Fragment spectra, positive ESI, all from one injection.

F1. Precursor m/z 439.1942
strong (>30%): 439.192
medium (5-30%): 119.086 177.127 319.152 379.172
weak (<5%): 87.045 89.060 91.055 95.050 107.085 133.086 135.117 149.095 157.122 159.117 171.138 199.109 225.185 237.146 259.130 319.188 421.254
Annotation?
Fragments with one fitting formula: 159.117 C12H15+, 119.086 C9H11+, 95.050 C6H7O+. Formula: undetermined. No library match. Eluted at 317 s.

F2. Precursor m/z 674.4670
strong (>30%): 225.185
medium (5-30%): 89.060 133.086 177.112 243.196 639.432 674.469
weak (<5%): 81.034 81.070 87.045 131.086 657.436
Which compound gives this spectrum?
Fragments with one fitting formula: 89.060 C4H9O2+. Formula: undetermined. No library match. Eluted at 322 s.

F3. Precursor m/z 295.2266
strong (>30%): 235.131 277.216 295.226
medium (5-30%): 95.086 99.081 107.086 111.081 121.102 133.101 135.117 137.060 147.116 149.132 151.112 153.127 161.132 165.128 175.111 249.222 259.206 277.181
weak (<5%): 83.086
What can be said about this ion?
Fragments with one fitting formula: 165.128 C11H17O+, 161.132 C12H17+, 149.132 C11H17+, 147.116 C11H15+, 135.117 C10H15+, 121.102 C9H13+, 111.081 C7H11O+, 107.086 C8H11+, 99.081 C6H11O+, 95.086 C7H11+. Formula: undetermined. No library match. Eluted at 322 s.

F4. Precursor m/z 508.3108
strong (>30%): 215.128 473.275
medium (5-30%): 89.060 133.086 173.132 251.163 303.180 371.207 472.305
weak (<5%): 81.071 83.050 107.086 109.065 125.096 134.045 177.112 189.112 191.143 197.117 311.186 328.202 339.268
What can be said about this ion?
Fragments with one fitting formula: 173.132 C13H17+, 89.060 C4H9O2+. Formula: undetermined. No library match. Eluted at 322 s.

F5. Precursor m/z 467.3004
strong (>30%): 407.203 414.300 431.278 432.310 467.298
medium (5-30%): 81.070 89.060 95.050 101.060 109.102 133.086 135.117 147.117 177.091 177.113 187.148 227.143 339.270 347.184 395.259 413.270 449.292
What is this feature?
Fragments with one fitting formula: 147.117 C11H15+, 135.117 C10H15+, 109.102 C8H13+, 101.060 C5H9O2+, 95.050 C6H7O+, 89.060 C4H9O2+, 81.070 C6H9+. Formula: undetermined. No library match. Eluted at 324 s.

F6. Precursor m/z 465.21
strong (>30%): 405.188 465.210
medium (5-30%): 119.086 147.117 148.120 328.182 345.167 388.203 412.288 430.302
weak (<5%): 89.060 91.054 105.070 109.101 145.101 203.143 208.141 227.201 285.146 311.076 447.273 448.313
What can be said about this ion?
Fragments with one fitting formula: 147.117 C11H15+, 145.101 C11H13+, 119.086 C9H11+, 109.101 C8H13+, 105.070 C8H9+, 91.054 C7H7+, 89.060 C4H9O2+. Formula: undetermined. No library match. Eluted at 331 s.

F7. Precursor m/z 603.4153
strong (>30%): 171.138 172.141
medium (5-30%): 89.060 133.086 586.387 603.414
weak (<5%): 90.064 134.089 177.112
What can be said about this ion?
Tentative composition C28H60NO12+. The selected precursor is its M+1 isotope peak. Estimated probability 0.66. Eluted at 341 s.

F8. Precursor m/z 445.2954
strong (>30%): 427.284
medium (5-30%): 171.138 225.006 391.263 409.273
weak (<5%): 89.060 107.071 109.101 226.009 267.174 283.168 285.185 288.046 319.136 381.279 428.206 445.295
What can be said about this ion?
Formula: undetermined. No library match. Eluted at 346 s.

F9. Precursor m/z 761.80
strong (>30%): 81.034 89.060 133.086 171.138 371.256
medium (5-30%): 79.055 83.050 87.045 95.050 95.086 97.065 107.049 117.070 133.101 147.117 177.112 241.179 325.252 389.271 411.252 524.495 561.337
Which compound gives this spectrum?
Fragments with one fitting formula: 147.117 C11H15+, 117.070 C9H9+, 97.065 C6H9O+, 95.086 C7H11+, 95.050 C6H7O+, 89.060 C4H9O2+, 87.045 C4H7O2+, 83.050 C5H7O+, 81.034 C5H5O+, 79.055 C6H7+. Formula: undetermined. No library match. Eluted at 351 s.

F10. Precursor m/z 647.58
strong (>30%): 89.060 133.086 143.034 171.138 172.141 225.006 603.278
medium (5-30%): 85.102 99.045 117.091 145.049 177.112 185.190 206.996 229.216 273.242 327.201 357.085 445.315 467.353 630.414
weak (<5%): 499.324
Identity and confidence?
Fragments with one fitting formula: 117.091 C6H13O2+, 99.045 C5H7O2+, 89.060 C4H9O2+, 85.102 C6H13+. Formula: undetermined. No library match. Eluted at 355 s.

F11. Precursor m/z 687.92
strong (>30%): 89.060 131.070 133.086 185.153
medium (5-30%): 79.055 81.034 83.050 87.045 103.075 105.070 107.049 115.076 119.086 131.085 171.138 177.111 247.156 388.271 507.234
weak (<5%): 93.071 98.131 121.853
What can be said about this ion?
Fragments with one fitting formula: 131.085 C10H11+, 119.086 C9H11+, 115.076 C6H11O2+, 105.070 C8H9+, 89.060 C4H9O2+, 87.045 C4H7O2+, 83.050 C5H7O+, 81.034 C5H5O+, 79.055 C6H7+. Formula: undetermined. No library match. Eluted at 357 s.

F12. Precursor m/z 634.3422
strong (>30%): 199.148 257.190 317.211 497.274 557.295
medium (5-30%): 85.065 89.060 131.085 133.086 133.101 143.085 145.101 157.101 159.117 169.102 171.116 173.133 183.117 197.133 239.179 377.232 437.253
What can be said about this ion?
Fragments with one fitting formula: 173.133 C13H17+, 169.102 C13H13+, 159.117 C12H15+, 157.101 C12H13+, 145.101 C11H13+, 143.085 C11H11+, 131.085 C10H11+, 89.060 C4H9O2+, 85.065 C5H9O+. Formula: undetermined. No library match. Eluted at 360 s.

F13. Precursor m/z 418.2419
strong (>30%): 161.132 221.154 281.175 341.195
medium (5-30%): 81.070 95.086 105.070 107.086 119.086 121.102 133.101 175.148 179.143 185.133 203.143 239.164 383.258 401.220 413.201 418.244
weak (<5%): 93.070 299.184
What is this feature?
Fragments with one fitting formula: 161.132 C12H17+, 121.102 C9H13+, 119.086 C9H11+, 107.086 C8H11+, 105.070 C8H9+, 95.086 C7H11+, 81.070 C6H9+. Formula: undetermined. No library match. Eluted at 362 s.

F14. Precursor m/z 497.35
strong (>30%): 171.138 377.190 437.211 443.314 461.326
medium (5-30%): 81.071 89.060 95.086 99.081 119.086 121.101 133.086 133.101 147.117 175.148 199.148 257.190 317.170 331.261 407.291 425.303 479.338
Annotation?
Fragments with one fitting formula: 147.117 C11H15+, 121.101 C9H13+, 119.086 C9H11+, 99.081 C6H11O+, 95.086 C7H11+, 89.060 C4H9O2+, 81.071 C6H9+. Formula: undetermined. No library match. Eluted at 364 s.

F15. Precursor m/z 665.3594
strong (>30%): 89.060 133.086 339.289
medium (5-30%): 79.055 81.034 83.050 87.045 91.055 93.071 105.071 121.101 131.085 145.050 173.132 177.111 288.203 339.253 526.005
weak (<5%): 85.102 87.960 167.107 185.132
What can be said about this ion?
Fragments with one fitting formula: 131.085 C10H11+, 121.101 C9H13+, 105.071 C8H9+, 93.071 C7H9+, 91.055 C7H7+, 89.060 C4H9O2+, 87.045 C4H7O2+, 83.050 C5H7O+, 81.034 C5H5O+, 79.055 C6H7+. Formula: undetermined. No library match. Eluted at 364 s.

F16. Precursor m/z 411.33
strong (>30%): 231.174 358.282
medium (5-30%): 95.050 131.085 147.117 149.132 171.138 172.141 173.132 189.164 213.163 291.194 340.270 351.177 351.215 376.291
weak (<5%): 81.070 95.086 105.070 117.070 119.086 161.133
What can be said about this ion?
Fragments with one fitting formula: 173.132 C13H17+, 149.132 C11H17+, 147.117 C11H15+, 131.085 C10H11+, 95.050 C6H7O+. Formula: undetermined. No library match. Eluted at 370 s.

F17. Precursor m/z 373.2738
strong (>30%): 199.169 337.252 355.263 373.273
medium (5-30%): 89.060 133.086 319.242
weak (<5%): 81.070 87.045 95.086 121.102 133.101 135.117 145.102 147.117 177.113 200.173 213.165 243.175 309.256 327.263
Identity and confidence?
Fragments with one fitting formula: 89.060 C4H9O2+. Formula: undetermined. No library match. Eluted at 374 s.

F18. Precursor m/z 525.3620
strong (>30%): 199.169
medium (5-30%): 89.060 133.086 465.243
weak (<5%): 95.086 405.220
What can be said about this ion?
Fragments with one fitting formula: 89.060 C4H9O2+. Formula: undetermined. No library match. Eluted at 389 s.

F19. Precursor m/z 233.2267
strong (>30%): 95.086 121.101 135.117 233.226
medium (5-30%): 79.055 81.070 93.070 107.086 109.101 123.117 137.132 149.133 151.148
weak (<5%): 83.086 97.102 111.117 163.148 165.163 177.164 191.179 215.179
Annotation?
Fragments with one fitting formula: 163.148 C12H19+, 151.148 C11H19+, 149.133 C11H17+, 137.132 C10H17+, 135.117 C10H15+, 123.117 C9H15+, 121.101 C9H13+, 109.101 C8H13+, 107.086 C8H11+, 97.102 C7H13+, 95.086 C7H11+, 93.070 C7H9+, 83.086 C6H11+, 81.070 C6H9+, 79.055 C6H7+. Formula: undetermined. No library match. Eluted at 393 s.

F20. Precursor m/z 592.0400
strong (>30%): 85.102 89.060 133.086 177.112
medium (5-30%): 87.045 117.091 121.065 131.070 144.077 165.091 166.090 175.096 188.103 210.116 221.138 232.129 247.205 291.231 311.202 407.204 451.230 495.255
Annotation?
Fragments with one fitting formula: 117.091 C6H13O2+, 89.060 C4H9O2+, 87.045 C4H7O2+, 85.102 C6H13+. Formula: undetermined. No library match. Eluted at 405 s.

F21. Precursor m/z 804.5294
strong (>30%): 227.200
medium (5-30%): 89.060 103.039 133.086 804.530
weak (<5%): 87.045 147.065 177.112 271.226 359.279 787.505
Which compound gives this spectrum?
Fragments with one fitting formula: 103.039 C4H7O3+, 89.060 C4H9O2+. Formula: undetermined. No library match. Eluted at 415 s.

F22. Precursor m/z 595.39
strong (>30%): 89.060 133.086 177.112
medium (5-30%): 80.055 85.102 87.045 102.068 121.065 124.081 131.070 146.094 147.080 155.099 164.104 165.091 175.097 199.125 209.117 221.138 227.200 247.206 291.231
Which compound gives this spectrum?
Fragments with one fitting formula: 89.060 C4H9O2+, 87.045 C4H7O2+, 85.102 C6H13+. Formula: undetermined. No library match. Eluted at 417 s.

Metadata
Organism: Homo sapiens
Acquired on: Q Exactive
Material: feces
Method: Q Exactive
Project: AMG SeedGrant
